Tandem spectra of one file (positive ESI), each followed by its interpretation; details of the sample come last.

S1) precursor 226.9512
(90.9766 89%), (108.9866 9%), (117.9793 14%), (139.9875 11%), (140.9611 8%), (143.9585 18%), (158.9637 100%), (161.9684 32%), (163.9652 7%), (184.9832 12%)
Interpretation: Likely inorganic or metal-containing ion. (p = 0.80). Observed at 13.8 min.

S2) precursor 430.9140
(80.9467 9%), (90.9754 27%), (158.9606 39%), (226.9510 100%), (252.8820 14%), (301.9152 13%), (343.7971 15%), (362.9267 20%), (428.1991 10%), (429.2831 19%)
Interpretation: Likely inorganic or metal-containing ion. (p = 0.65). Observed at 13.8 min.

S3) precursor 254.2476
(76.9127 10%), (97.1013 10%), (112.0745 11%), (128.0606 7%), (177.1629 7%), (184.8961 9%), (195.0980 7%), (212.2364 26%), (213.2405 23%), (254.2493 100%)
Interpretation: Losses from the precursor: C2H2O to 212.2364. Fragments with one fitting formula: 97.1013 C7H13+. No formula scored well. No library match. Observed at 13.8 min.

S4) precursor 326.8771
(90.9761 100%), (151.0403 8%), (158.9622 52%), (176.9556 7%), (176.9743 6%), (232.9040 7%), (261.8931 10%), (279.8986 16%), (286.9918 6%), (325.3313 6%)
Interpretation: Likely inorganic or metal-containing ion. (p = 0.65). Observed at 13.8 min.

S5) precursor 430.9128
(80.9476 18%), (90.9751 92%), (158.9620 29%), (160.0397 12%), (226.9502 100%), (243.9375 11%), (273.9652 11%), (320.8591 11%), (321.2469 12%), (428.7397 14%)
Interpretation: Likely inorganic or metal-containing ion. (p = 0.65). Observed at 13.8 min.

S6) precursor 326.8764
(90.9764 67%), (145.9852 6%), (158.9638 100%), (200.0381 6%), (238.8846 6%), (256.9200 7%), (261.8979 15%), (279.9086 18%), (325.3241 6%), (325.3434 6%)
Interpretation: Likely inorganic or metal-containing ion. (p = 0.65). Observed at 13.8 min.

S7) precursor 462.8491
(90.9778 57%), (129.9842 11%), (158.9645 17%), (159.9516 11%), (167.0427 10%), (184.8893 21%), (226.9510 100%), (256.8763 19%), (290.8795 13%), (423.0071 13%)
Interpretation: Likely inorganic or metal-containing ion. (p = 0.65). Observed at 13.8 min.

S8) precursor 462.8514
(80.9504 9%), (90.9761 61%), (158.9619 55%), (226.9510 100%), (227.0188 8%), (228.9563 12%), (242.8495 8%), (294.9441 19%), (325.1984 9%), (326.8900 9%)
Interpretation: Likely inorganic or metal-containing ion. (p = 0.65). Observed at 13.8 min.

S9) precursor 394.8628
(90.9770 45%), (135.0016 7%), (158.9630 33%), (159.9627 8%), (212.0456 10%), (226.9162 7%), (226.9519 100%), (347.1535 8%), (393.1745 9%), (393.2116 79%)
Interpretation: Likely inorganic or metal-containing ion. (p = 0.80). Observed at 13.8 min.

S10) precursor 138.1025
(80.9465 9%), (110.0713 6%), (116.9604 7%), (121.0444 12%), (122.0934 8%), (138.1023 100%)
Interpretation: Ion formula probably C7H12N3+. Observed at 13.9 min.

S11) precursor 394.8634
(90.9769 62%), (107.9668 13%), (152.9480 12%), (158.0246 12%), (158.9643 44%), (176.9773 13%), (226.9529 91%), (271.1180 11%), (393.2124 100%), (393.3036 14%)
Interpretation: Likely inorganic or metal-containing ion. (p = 0.80). Observed at 13.9 min.

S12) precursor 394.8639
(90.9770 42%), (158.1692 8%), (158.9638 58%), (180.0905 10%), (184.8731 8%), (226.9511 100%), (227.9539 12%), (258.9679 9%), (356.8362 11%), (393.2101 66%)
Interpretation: Likely inorganic or metal-containing ion. (p = 0.80). Observed at 13.9 min.

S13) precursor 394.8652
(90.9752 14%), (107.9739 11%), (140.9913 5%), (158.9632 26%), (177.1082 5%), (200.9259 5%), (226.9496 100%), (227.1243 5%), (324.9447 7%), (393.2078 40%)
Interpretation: Likely inorganic or metal-containing ion. (p = 0.80). Observed at 13.9 min.

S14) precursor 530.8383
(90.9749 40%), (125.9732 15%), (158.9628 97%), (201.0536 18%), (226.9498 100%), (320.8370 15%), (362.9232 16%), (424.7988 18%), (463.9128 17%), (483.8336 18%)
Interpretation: Likely inorganic or metal-containing ion. (p = 0.65). Observed at 13.9 min.

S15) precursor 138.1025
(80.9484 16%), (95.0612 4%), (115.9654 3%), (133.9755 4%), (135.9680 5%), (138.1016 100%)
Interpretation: Ion formula probably C7H12N3+. Observed at 13.9 min.

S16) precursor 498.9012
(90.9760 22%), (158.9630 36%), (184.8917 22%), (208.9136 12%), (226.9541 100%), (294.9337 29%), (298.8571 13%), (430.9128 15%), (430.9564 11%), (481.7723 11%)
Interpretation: Likely inorganic or metal-containing ion. (p = 0.65). Observed at 14.0 min.

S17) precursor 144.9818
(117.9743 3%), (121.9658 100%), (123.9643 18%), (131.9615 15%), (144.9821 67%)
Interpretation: Likely inorganic or metal-containing ion. (p = 0.80). Observed at 14.0 min.

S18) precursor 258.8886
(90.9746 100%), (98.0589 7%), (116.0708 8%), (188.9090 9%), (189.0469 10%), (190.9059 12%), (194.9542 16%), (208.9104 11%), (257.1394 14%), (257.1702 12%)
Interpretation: Likely inorganic or metal-containing ion. (p = 0.80). Observed at 14.0 min.

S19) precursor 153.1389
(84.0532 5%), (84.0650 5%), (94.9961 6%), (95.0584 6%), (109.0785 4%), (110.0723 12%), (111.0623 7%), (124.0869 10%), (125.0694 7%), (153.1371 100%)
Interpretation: Composition C9H17N2+; not identified further. This scan alone may not settle the call. Observed at 14.0 min.

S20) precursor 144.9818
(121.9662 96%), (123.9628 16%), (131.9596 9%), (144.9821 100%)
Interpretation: Likely inorganic or metal-containing ion. (p = 0.80). Observed at 14.0 min.

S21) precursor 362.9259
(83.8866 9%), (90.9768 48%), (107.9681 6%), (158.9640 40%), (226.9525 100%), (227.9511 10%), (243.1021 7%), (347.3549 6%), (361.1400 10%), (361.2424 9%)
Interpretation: Likely inorganic or metal-containing ion. (p = 0.80). Observed at 14.0 min.

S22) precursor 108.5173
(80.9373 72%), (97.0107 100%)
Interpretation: Likely inorganic or metal-containing ion. This scan alone may not settle the call. (p = 0.78). Observed at 14.0 min.

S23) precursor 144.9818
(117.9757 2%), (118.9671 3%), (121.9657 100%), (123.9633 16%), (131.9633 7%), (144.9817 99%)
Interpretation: Likely inorganic or metal-containing ion. (p = 0.80). Observed at 14.0 min.

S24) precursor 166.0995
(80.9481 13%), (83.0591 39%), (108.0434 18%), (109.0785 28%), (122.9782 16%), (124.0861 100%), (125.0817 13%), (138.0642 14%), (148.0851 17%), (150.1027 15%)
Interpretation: Fragments with one fitting formula: 150.1027 C8H12N3+. No formula scored well. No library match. Observed at 14.0 min.

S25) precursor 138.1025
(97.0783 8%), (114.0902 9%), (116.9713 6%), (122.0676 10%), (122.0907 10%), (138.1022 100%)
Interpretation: Ion formula probably C7H12N3+. Observed at 14.0 min.

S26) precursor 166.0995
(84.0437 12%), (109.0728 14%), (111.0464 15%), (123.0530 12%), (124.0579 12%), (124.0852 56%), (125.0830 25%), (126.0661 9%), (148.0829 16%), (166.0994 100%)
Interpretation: No formula scored well. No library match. Observed at 14.0 min.

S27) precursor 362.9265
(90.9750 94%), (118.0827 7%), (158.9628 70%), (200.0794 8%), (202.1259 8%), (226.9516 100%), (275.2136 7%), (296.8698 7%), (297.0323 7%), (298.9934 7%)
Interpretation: Likely inorganic or metal-containing ion. (p = 0.80). Observed at 14.1 min.

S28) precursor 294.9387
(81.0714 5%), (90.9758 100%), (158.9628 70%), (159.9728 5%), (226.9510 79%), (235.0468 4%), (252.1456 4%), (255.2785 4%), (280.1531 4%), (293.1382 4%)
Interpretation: Reads as salt cluster ion (C4O4F6Na3+). (p = 0.97). Observed at 14.1 min.

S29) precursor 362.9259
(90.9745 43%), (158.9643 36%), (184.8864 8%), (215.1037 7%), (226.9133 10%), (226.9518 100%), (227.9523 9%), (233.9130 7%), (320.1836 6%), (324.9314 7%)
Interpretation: Likely inorganic or metal-containing ion. (p = 0.80). Observed at 14.1 min.

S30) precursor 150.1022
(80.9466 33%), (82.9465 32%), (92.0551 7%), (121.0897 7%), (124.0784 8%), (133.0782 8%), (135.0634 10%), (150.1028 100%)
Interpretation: Ion formula probably C8H12N3+. This scan alone may not settle the call. Observed at 14.1 min.

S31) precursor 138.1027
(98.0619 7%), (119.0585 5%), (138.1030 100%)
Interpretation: Ion formula probably C7H12N3+. This scan alone may not settle the call. Observed at 14.1 min.

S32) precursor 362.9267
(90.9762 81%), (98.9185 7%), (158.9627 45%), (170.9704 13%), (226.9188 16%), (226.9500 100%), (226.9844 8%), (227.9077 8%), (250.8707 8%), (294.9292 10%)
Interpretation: Likely inorganic or metal-containing ion. (p = 0.80). Observed at 14.1 min.

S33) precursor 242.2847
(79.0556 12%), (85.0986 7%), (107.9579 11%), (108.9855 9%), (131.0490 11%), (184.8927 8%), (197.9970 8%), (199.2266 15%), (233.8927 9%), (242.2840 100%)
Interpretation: Ion formula probably C16H36N+. This scan alone may not settle the call. Observed at 14.1 min.

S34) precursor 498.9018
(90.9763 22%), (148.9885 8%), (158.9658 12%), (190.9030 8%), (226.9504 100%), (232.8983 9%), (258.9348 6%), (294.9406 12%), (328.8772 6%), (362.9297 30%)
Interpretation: Likely inorganic or metal-containing ion. (p = 0.65). Observed at 14.1 min.

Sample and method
Organism: Citrus sinensis
MS platform: maXis 4G
Preparation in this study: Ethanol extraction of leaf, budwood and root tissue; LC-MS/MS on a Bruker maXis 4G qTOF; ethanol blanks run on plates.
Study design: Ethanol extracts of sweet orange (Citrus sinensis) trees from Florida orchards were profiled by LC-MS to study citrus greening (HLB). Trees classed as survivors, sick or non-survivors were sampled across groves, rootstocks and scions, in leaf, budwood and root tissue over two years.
Sample: strain: Hamlin scion; material: Budwood; extract: ethanol
Title: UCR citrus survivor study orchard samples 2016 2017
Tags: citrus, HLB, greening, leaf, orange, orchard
